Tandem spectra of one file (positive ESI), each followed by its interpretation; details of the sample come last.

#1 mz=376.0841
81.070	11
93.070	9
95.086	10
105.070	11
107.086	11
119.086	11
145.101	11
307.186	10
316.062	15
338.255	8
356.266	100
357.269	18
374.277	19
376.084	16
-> Fragments with one fitting formula: 145.101 C11H13+, 119.086 C9H11+, 107.086 C8H11+, 105.070 C8H9+, 95.086 C7H11+, 93.070 C7H9+, 81.070 C6H9+. RT = 163 s

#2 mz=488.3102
57.071	6	C4H9+
67.055	4	C5H7+
81.070	6	C6H9+
85.029	6	C4H5O2+
95.086	5	C7H11+
120.966	7
145.998	7	C2H6NNaO3P+
176.992	21	C3H7NaO5P+
195.002	5
427.257	10
445.268	100	C21H43NaO6P+ (loss of C2H5N)
446.272	19
447.285	6	C21H45NaO6P+ (loss of C2H3N)
488.312	40	C23H48NNaO6P+ (precursor)
-> A weak lead: LPE O-18:1, C23H48NO6P, [M+Na]+. RT = 185 s

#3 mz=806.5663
60.081	6	C3H10N+
67.055	3
71.073	6
81.070	3
86.097	45	C5H12N+
95.086	3
98.984	4
125.000	23	C2H6O4P+
146.982	14
184.073	100	C5H15NO4P+
185.077	4
623.499	3
625.514	2
806.565	2	C46H81NO8P+ (precursor)
-> Likely the lipid PC 38:6 (C46H80NO8P, [M+H]+). RT = 202 s

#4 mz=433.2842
113.000	9
169.026	10
173.083	6	C11H11NO+•
188.108	34	C12H14NO+
202.123	6	C13H16NO+
203.117	20	C12H15N2O+
216.140	33	C14H18NO+
217.143	6
231.149	21	C14H19N2O+
333.159	9	C21H21N2O2+ (loss of C7H16)
375.206	26	C24H27N2O2+ (loss of C4H10)
376.209	7
377.221	11	C24H29N2O2+ (loss of C4H8)
433.284	100	C28H37N2O2+ (precursor)
-> [M+H]+ of C28H36N2O2, probably CCOc1ccc2c(c1)C(C)=CC(C)(C)N2c1cc(OCC)cc2c1NC(C)(C)C=C2C. Class: Quinolines and derivatives. RT = 207 s.
Structure candidates for C28H36N2O2 [M+H]+, most likely first: CCOc1ccc2c(c1)C(C)=CC(C)(C)N2c1cc(OCC)cc2c1NC(C)(C)C=C2C, p=0.71; none of these, p=0.29

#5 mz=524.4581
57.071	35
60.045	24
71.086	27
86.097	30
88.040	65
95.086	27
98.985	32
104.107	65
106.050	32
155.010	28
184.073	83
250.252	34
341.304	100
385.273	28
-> Fragments with one fitting formula: 106.050 C3H8NO3+, 104.107 C5H14NO+, 95.086 C7H11+, 88.040 C3H6NO2+, 86.097 C5H12N+, 71.086 C5H11+, 60.045 C2H6NO+, 57.071 C4H9+. Often a marker: 104.107 (choline); isomers are possible. RT = 233 s

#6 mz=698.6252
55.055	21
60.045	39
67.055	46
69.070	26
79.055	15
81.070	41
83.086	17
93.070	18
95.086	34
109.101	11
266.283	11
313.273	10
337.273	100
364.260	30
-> Ranked ion formulas (unconfirmed): C42H84NO6+ 0.37. Fragments with one fitting formula: 109.101 C8H13+, 95.086 C7H11+, 93.070 C7H9+, 83.086 C6H11+, 81.070 C6H9+, 79.055 C6H7+, 69.070 C5H9+, 67.055 C5H7+, 60.045 C2H6NO+, 55.055 C4H7+. RT = 238 s

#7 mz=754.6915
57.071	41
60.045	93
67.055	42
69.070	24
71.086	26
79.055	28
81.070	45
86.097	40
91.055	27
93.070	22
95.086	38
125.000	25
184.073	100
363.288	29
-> Fragments with one fitting formula: 95.086 C7H11+, 93.070 C7H9+, 91.055 C7H7+, 86.097 C5H12N+, 81.070 C6H9+, 79.055 C6H7+, 71.086 C5H11+, 69.070 C5H9+, 67.055 C5H7+, 60.045 C2H6NO+, 57.071 C4H9+. Often a marker: 91.055 (benzyl or tropylium); isomers are possible. RT = 266 s

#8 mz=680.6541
55.055	15	C4H7+
56.050	15	C3H6N+
60.045	34	C2H6NO+
67.055	22	C5H7+
81.070	18	C6H9+
82.066	57	C5H8N+
250.253	19	C17H32N+
264.268	100	C18H34N+
265.271	22
278.284	46	C19H36N+
282.279	15	C18H36NO+
292.299	84	C20H38N+
293.303	34
662.641	18
-> Likely formula C43H85NO4 ([M+H]+, ion C43H86NO4+). Class: Sphingolipids. RT = 300 s

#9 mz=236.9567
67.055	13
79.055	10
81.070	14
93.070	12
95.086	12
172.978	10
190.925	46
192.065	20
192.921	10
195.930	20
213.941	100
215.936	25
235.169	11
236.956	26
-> No annotation. RT = 345 s

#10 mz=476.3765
55.055	5	C4H7+
57.071	15	C4H9+
67.055	8	C5H7+
69.070	5	C5H9+
71.086	11	C5H11+
81.070	13	C6H9+
85.102	6	C6H13+
86.097	20	C5H12N+
95.086	13	C7H11+
108.012	8	C2H6NO2S+
109.101	5	C8H13+
126.022	100	C2H8NO3S+
163.015	5
184.073	6
-> [M+H]+ of C26H53NO4S; a weak lead is N-tetracosanoyl-taurine, CCCCCCCCCCCCCCCCCCCCCCCC(=O)NCCS(=O)(=O)O or something close to it. Class: Fatty Acyls. RT = 345 s.
Structure candidates for C26H53NO4S [M+H]+, most likely first: N-tetracosanoyl-taurine, CCCCCCCCCCCCCCCCCCCCCCCC(=O)NCCS(=O)(=O)O, p=0.34; none of these, p=0.66

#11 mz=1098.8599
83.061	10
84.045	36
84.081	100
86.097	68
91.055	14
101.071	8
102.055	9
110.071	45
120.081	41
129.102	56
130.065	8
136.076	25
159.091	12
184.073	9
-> Fragments with one fitting formula: 159.091 C10H11N2+, 130.065 C9H8N+, 120.081 C8H10N+, 110.071 C5H8N3+, 102.055 C4H8NO2+, 101.071 C4H9N2O+, 91.055 C7H7+, 86.097 C5H12N+, 84.081 C5H10N+, 84.045 C4H6NO+, 83.061 C4H7N2+. Often a marker: 120.081 (phenylalanine immonium), 110.071 (histidine immonium), 84.081 (lysine or pipecolate immonium); isomers are possible. RT = 346 s

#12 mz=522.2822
55.055	19	C4H7+
67.055	39	C5H7+
69.070	24	C5H9+
81.070	39	C6H9+
86.097	25	C5H12N+
88.040	36	C3H6NO2+
93.070	14	C7H9+
95.086	34	C7H11+
98.985	20	H4O4P+
104.107	34	C5H14NO+
106.050	15	C3H8NO3+
184.073	48	C5H15NO4P+
337.273	100	C21H37O3+ (loss of C3H8NO6P)
338.277	18
-> A weak lead: LPS 18:2, C24H44NO9P, [M+H]+. RT = 348 s

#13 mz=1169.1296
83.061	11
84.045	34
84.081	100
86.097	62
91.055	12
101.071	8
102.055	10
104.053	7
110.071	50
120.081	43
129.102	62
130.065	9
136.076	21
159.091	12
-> Fragments with one fitting formula: 159.091 C10H11N2+, 130.065 C9H8N+, 120.081 C8H10N+, 110.071 C5H8N3+, 102.055 C4H8NO2+, 101.071 C4H9N2O+, 91.055 C7H7+, 86.097 C5H12N+, 84.081 C5H10N+, 84.045 C4H6NO+, 83.061 C4H7N2+. Often a marker: 120.081 (phenylalanine immonium), 110.071 (histidine immonium), 84.081 (lysine or pipecolate immonium); isomers are possible. RT = 349 s

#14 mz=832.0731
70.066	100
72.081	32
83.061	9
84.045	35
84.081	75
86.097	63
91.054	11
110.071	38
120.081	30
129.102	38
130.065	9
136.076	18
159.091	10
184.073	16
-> Fragments with one fitting formula: 159.091 C10H11N2+, 130.065 C9H8N+, 120.081 C8H10N+, 110.071 C5H8N3+, 91.054 C7H7+, 86.097 C5H12N+, 84.081 C5H10N+, 84.045 C4H6NO+, 83.061 C4H7N2+, 72.081 C4H10N+, 70.066 C4H8N+. Often a marker: 120.081 (phenylalanine immonium), 110.071 (histidine immonium), 84.081 (lysine or pipecolate immonium); isomers are possible. RT = 351 s

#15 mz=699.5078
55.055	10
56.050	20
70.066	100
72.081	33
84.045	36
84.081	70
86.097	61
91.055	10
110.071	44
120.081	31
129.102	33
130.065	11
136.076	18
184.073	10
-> Fragments with one fitting formula: 130.065 C9H8N+, 120.081 C8H10N+, 110.071 C5H8N3+, 91.055 C7H7+, 86.097 C5H12N+, 84.081 C5H10N+, 84.045 C4H6NO+, 72.081 C4H10N+, 70.066 C4H8N+, 56.050 C3H6N+, 55.055 C4H7+. Often a marker: 120.081 (phenylalanine immonium), 110.071 (histidine immonium), 84.081 (lysine or pipecolate immonium); isomers are possible. RT = 352 s

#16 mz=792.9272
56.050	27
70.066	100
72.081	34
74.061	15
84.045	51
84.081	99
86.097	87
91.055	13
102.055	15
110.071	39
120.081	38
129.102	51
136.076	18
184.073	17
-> Fragments with one fitting formula: 120.081 C8H10N+, 110.071 C5H8N3+, 102.055 C4H8NO2+, 91.055 C7H7+, 86.097 C5H12N+, 84.081 C5H10N+, 84.045 C4H6NO+, 74.061 C3H8NO+, 72.081 C4H10N+, 70.066 C4H8N+, 56.050 C3H6N+. Often a marker: 120.081 (phenylalanine immonium), 110.071 (histidine immonium), 84.081 (lysine or pipecolate immonium); isomers are possible. RT = 352 s

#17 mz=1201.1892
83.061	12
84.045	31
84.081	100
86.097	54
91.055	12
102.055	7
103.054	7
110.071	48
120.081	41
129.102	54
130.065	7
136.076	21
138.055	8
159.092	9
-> Fragments with one fitting formula: 159.092 C10H11N2+, 130.065 C9H8N+, 120.081 C8H10N+, 110.071 C5H8N3+, 103.054 C8H7+, 102.055 C4H8NO2+, 91.055 C7H7+, 86.097 C5H12N+, 84.081 C5H10N+, 84.045 C4H6NO+, 83.061 C4H7N2+. Often a marker: 120.081 (phenylalanine immonium), 110.071 (histidine immonium), 84.081 (lysine or pipecolate immonium); isomers are possible. RT = 355 s

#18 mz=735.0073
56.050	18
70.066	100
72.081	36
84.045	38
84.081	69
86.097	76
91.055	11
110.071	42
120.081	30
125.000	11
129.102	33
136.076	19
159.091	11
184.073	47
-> Fragments with one fitting formula: 159.091 C10H11N2+, 120.081 C8H10N+, 110.071 C5H8N3+, 91.055 C7H7+, 86.097 C5H12N+, 84.081 C5H10N+, 84.045 C4H6NO+, 72.081 C4H10N+, 70.066 C4H8N+, 56.050 C3H6N+. Often a marker: 120.081 (phenylalanine immonium), 110.071 (histidine immonium), 84.081 (lysine or pipecolate immonium); isomers are possible. RT = 356 s

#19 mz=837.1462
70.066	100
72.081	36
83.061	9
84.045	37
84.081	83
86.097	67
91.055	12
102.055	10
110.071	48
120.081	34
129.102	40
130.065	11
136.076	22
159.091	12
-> Fragments with one fitting formula: 159.091 C10H11N2+, 130.065 C9H8N+, 120.081 C8H10N+, 110.071 C5H8N3+, 102.055 C4H8NO2+, 91.055 C7H7+, 86.097 C5H12N+, 84.081 C5H10N+, 84.045 C4H6NO+, 83.061 C4H7N2+, 72.081 C4H10N+, 70.066 C4H8N+. Often a marker: 120.081 (phenylalanine immonium), 110.071 (histidine immonium), 84.081 (lysine or pipecolate immonium); isomers are possible. RT = 357 s

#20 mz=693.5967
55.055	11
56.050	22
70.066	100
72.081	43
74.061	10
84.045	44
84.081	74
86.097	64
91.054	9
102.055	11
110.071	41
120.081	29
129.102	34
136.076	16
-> Fragments with one fitting formula: 120.081 C8H10N+, 110.071 C5H8N3+, 102.055 C4H8NO2+, 91.054 C7H7+, 86.097 C5H12N+, 84.081 C5H10N+, 84.045 C4H6NO+, 74.061 C3H8NO+, 72.081 C4H10N+, 70.066 C4H8N+, 56.050 C3H6N+, 55.055 C4H7+. Often a marker: 120.081 (phenylalanine immonium), 110.071 (histidine immonium), 86.097 (leucine or isoleucine immonium); isomers are possible. RT = 357 s

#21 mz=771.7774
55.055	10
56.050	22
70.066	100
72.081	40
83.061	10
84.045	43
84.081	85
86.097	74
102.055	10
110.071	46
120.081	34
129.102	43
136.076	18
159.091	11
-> Fragments with one fitting formula: 159.091 C10H11N2+, 120.081 C8H10N+, 110.071 C5H8N3+, 102.055 C4H8NO2+, 86.097 C5H12N+, 84.081 C5H10N+, 84.045 C4H6NO+, 83.061 C4H7N2+, 72.081 C4H10N+, 70.066 C4H8N+, 56.050 C3H6N+, 55.055 C4H7+. Often a marker: 120.081 (phenylalanine immonium), 110.071 (histidine immonium), 84.081 (lysine or pipecolate immonium); isomers are possible. RT = 357 s

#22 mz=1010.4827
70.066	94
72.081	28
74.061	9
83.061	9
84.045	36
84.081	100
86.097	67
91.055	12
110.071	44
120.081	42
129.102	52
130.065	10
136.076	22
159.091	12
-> Fragments with one fitting formula: 159.091 C10H11N2+, 130.065 C9H8N+, 120.081 C8H10N+, 110.071 C5H8N3+, 91.055 C7H7+, 86.097 C5H12N+, 84.081 C5H10N+, 84.045 C4H6NO+, 83.061 C4H7N2+, 74.061 C3H8NO+, 72.081 C4H10N+, 70.066 C4H8N+. Often a marker: 120.081 (phenylalanine immonium), 110.071 (histidine immonium), 86.097 (leucine or isoleucine immonium); isomers are possible. RT = 357 s

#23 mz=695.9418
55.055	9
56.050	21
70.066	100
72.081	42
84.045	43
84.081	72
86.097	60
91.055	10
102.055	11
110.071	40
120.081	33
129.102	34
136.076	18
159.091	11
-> Fragments with one fitting formula: 159.091 C10H11N2+, 120.081 C8H10N+, 110.071 C5H8N3+, 102.055 C4H8NO2+, 91.055 C7H7+, 86.097 C5H12N+, 84.081 C5H10N+, 84.045 C4H6NO+, 72.081 C4H10N+, 70.066 C4H8N+, 56.050 C3H6N+, 55.055 C4H7+. Often a marker: 120.081 (phenylalanine immonium), 110.071 (histidine immonium), 86.097 (leucine or isoleucine immonium); isomers are possible. RT = 358 s

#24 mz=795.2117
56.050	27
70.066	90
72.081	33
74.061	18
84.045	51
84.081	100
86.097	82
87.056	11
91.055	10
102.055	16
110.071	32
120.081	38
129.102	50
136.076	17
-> Fragments with one fitting formula: 120.081 C8H10N+, 110.071 C5H8N3+, 102.055 C4H8NO2+, 91.055 C7H7+, 87.056 C3H7N2O+, 86.097 C5H12N+, 84.081 C5H10N+, 84.045 C4H6NO+, 74.061 C3H8NO+, 72.081 C4H10N+, 70.066 C4H8N+, 56.050 C3H6N+. Often a marker: 120.081 (phenylalanine immonium), 110.071 (histidine immonium), 86.097 (leucine or isoleucine immonium); isomers are possible. RT = 359 s

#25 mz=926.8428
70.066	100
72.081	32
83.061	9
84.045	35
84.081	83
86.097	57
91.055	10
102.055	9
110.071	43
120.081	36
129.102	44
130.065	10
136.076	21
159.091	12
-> Fragments with one fitting formula: 159.091 C10H11N2+, 130.065 C9H8N+, 120.081 C8H10N+, 110.071 C5H8N3+, 102.055 C4H8NO2+, 91.055 C7H7+, 86.097 C5H12N+, 84.081 C5H10N+, 84.045 C4H6NO+, 83.061 C4H7N2+, 72.081 C4H10N+, 70.066 C4H8N+. Often a marker: 120.081 (phenylalanine immonium), 110.071 (histidine immonium), 86.097 (leucine or isoleucine immonium); isomers are possible. RT = 359 s

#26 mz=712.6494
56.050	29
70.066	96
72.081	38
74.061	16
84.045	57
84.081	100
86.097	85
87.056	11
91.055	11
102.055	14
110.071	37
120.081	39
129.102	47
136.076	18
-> Fragments with one fitting formula: 120.081 C8H10N+, 110.071 C5H8N3+, 102.055 C4H8NO2+, 91.055 C7H7+, 87.056 C3H7N2O+, 86.097 C5H12N+, 84.081 C5H10N+, 84.045 C4H6NO+, 74.061 C3H8NO+, 72.081 C4H10N+, 70.066 C4H8N+, 56.050 C3H6N+. Often a marker: 120.081 (phenylalanine immonium), 110.071 (histidine immonium), 86.097 (leucine or isoleucine immonium); isomers are possible. RT = 360 s

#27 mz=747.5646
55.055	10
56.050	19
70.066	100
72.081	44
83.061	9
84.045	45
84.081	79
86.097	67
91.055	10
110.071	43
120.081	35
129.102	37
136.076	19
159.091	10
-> Ranked ion formulas (unconfirmed): C47H75N2O5+ 0.11. Fragments with one fitting formula: 159.091 C10H11N2+, 120.081 C8H10N+, 110.071 C5H8N3+, 91.055 C7H7+, 86.097 C5H12N+, 84.081 C5H10N+, 84.045 C4H6NO+, 83.061 C4H7N2+, 72.081 C4H10N+, 70.066 C4H8N+, 56.050 C3H6N+, 55.055 C4H7+. Often a marker: 120.081 (phenylalanine immonium), 110.071 (histidine immonium), 84.081 (lysine or pipecolate immonium); isomers are possible. RT = 360 s

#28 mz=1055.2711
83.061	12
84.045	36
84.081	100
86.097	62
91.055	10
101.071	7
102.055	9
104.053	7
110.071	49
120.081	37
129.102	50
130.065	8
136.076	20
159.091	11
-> Fragments with one fitting formula: 159.091 C10H11N2+, 130.065 C9H8N+, 120.081 C8H10N+, 110.071 C5H8N3+, 102.055 C4H8NO2+, 101.071 C4H9N2O+, 91.055 C7H7+, 86.097 C5H12N+, 84.081 C5H10N+, 84.045 C4H6NO+, 83.061 C4H7N2+. Often a marker: 120.081 (phenylalanine immonium), 110.071 (histidine immonium), 86.097 (leucine or isoleucine immonium); isomers are possible. RT = 360 s

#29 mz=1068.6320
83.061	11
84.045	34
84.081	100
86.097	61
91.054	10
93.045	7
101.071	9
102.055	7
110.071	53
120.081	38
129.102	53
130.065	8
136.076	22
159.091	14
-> Fragments with one fitting formula: 159.091 C10H11N2+, 130.065 C9H8N+, 120.081 C8H10N+, 110.071 C5H8N3+, 102.055 C4H8NO2+, 101.071 C4H9N2O+, 93.045 C5H5N2+, 91.054 C7H7+, 86.097 C5H12N+, 84.081 C5H10N+, 84.045 C4H6NO+, 83.061 C4H7N2+. Often a marker: 120.081 (phenylalanine immonium), 110.071 (histidine immonium), 86.097 (leucine or isoleucine immonium); isomers are possible. RT = 362 s

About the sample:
Organism or sample type: Mus musculus
Mass spectrometer: Q Exactive Plus
Study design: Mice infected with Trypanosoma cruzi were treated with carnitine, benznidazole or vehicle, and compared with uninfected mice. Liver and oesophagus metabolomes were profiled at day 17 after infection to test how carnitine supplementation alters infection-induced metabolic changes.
Sample metadata: health: acute Chagas disease; treatment: infected, carnitine; method: C8 column, positive mode, Q Exactive Plus; material: oesophagus; time: 17 days after infection; strain: C3H/HeJ
Dataset: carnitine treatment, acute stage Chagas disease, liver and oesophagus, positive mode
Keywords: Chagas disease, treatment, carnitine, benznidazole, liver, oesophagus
